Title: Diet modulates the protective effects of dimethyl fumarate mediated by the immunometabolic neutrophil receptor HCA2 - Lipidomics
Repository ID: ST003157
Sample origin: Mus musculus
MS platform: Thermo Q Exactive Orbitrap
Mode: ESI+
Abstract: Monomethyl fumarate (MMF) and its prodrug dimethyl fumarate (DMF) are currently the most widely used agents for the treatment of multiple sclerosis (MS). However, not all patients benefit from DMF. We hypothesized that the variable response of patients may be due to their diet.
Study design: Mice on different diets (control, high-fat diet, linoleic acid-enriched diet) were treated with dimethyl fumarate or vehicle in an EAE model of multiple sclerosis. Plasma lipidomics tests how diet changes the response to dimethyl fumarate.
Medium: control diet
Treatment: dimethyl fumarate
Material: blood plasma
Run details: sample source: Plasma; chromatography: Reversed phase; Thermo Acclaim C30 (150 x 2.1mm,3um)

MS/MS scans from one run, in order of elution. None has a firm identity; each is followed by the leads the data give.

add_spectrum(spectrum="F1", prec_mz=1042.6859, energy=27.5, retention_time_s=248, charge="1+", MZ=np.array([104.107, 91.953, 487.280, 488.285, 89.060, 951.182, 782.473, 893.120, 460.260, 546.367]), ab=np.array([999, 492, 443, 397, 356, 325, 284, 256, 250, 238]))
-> By mass alone: 104.107 C5H14NO+, 89.060 C4H9O2+. Possible markers: 104.107 (choline), 89.060 (polyethylene glycol unit). No formula scored well. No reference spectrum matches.

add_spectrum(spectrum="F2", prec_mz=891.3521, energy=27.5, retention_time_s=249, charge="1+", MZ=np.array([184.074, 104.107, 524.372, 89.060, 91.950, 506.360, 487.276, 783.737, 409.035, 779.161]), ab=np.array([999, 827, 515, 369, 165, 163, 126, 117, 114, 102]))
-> By mass alone: 104.107 C5H14NO+, 89.060 C4H9O2+. Possible markers: 104.107 (choline), 89.060 (polyethylene glycol unit). No formula scored well. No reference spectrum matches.

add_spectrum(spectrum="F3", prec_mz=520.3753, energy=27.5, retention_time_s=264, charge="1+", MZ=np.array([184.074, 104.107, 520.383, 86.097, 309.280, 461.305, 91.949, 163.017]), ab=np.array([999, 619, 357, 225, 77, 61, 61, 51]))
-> Fragments: 184.074 C5H15NO4P+, 104.107 C5H14NO+. Ion C27H55NO6P+, likely [M+H]+ of C27H54NO6P; structure open.

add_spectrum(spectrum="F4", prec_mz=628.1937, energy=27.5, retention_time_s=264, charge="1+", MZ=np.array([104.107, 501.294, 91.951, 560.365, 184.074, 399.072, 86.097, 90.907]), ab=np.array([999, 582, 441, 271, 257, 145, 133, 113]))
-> By mass alone: 104.107 C5H14NO+, 86.097 C5H12N+. Possible markers: 104.107 (choline). No formula scored well. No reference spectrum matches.

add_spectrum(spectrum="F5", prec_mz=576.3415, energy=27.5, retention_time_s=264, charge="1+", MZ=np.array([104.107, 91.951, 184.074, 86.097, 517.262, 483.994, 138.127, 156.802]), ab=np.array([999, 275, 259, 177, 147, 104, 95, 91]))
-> Ion C27H56KNO7P+, likely [M+K]+ of C27H56NO7P; structure open. Another ion of the same compound would help confirm this.

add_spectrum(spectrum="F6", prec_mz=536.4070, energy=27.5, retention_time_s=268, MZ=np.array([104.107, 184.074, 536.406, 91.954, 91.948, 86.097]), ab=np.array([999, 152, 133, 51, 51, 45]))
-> Fragment formulas: 184.074 C5H15NO4P+, 104.107 C5H14NO+, 86.097 C5H12N+. Ion C28H59NO6P+, likely [M+H]+ of C28H58NO6P; structure open.

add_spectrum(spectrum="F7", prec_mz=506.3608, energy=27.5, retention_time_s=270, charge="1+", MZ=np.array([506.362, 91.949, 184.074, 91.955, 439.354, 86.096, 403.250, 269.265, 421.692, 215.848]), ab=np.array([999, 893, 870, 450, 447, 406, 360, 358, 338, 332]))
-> Main product ions: 439.354 C23H52O5P+, 184.074 C5H15NO4P+, 86.096 C5H12N+. Ion formula probably C26H53NO6P+.

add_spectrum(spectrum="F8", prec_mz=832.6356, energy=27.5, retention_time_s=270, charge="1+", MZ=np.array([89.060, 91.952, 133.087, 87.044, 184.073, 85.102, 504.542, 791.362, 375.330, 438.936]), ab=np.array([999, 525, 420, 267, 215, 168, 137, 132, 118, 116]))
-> By mass alone: 89.060 C4H9O2+, 87.044 C4H7O2+, 85.102 C6H13+. Possible markers: 89.060 (polyethylene glycol unit). No formula scored well. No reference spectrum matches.
